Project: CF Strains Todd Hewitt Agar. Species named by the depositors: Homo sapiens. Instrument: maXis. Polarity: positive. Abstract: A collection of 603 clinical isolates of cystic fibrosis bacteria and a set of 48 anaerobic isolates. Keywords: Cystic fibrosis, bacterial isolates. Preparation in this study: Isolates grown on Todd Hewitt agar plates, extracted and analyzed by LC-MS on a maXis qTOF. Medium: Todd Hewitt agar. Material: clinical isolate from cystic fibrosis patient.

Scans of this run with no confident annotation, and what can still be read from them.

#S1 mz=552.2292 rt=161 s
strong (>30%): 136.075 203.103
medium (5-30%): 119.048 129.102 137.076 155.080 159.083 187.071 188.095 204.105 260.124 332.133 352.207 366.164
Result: Formula: undetermined. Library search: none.

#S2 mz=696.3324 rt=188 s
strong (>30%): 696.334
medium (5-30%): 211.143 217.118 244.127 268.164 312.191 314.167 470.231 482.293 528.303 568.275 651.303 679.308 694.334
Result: Candidate ion formulas, none certain: C33H50N3O13+ (score 0.15, explains 96%). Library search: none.

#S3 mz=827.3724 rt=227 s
strong (>30%): 827.373 [C37H56N8NaO10S+ precursor]
medium (5-30%): 217.124 [C11H21O2S+] 314.174 344.177 416.212 440.249 443.686 479.730 494.118 523.260 555.312 600.341 610.736 623.804
Result: Ion C37H56N8NaO10S+, likely [M+Na]+ of C37H56N8O10S; structure open. This ion alone may not settle the call. Estimated probability 0.74.

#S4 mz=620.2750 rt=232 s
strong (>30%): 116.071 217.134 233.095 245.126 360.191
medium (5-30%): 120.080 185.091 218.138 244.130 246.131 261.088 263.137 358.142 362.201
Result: Low-mass fragments fit 120.080 C8H10N+, 116.071 C5H10NO2+. Often a marker: 120.080 (phenylalanine immonium); isomers are possible. Formula: undetermined. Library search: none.

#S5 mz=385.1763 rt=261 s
strong (>30%): 385.174 [C21H25N2O5+ precursor]
medium (5-30%): 86.059 [C4H8NO+] 105.034 [C7H5O+] 115.051 [C4H7N2O2+] 154.084 218.124 238.060 255.111 [C15H15N2O2+] 257.081 [C15H13O4+] 265.105 [C14H17O5+] 268.201 279.135 296.129 [C18H18NO3+ loss of C3H7NO2] 367.164 [C21H23N2O4+ loss of H2O]
Result: Best ion formula, uncertain: C21H25N2O5+. Estimated probability 0.60.

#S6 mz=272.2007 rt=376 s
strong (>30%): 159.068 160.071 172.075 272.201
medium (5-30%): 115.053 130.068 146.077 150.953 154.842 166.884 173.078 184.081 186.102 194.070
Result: [M+H]+ of C18H25NO; a weak lead is 2-Nonylquinolin-4(1h)-One, CCCCCCCCCc1cc(=O)c2ccccc2[nH]1 or something close to it.

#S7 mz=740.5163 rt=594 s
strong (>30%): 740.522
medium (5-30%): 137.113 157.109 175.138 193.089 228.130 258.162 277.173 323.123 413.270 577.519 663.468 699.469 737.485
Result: Best ion formula, uncertain: C39H76NNaO8P+. A better scan would help confirm this. Estimated probability 0.74.

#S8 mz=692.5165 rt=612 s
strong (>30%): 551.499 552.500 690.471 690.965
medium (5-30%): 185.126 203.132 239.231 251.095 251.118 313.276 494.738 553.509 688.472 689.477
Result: Ion formula C37H75NO8P+; adduct and structure open. A better scan would help confirm this.

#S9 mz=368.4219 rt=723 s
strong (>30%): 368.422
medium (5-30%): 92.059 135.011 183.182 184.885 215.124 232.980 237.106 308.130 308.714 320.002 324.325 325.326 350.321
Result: Best ion formula, uncertain: C25H54N+. A better scan would help confirm this.
